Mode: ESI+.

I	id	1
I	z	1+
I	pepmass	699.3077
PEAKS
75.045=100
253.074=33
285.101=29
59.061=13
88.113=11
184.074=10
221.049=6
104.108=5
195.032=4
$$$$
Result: Small ions: 88.113 C5H14N+, 75.045 C3H7O2+, 59.061 C2H7N2+. It comes off at 2.0 min.

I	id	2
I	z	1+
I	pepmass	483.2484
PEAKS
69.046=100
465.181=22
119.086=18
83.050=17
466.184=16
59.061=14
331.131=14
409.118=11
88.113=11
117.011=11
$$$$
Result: Small ions: 119.086 C9H11+, 88.113 C5H14N+, 69.046 C3H5N2+, 59.061 C2H7N2+. It comes off at 2.1 min.

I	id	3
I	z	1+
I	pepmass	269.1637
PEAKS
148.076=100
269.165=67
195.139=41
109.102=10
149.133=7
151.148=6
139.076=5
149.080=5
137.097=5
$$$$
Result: [M+H]+ of C17H20N2O; best candidate, uncertain: Michler`s ketone, CN(C)c1ccc(C(=O)c2ccc(N(C)C)cc2)cc1. Class: Benzene and substituted derivatives. It comes off at 2.2 min.
Fragment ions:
- m/z 269.165 precursor
- m/z 149.133 C11H17+
- m/z 148.076 C9H10NO+
- m/z 137.097 C9H13O+
- m/z 109.102 C8H13+
Structure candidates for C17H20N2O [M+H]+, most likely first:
- Michler`s ketone, CN(C)c1ccc(C(=O)c2ccc(N(C)C)cc2)cc1 (56%)
- other (44%)

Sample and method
Source: Homo sapiens
MS platform: Q-Exactive
Preparation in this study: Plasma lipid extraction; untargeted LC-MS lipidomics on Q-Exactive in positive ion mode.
Method: positive mode LC-MS, Q-Exactive
Material: plasma
Clinical group: normal control
Title: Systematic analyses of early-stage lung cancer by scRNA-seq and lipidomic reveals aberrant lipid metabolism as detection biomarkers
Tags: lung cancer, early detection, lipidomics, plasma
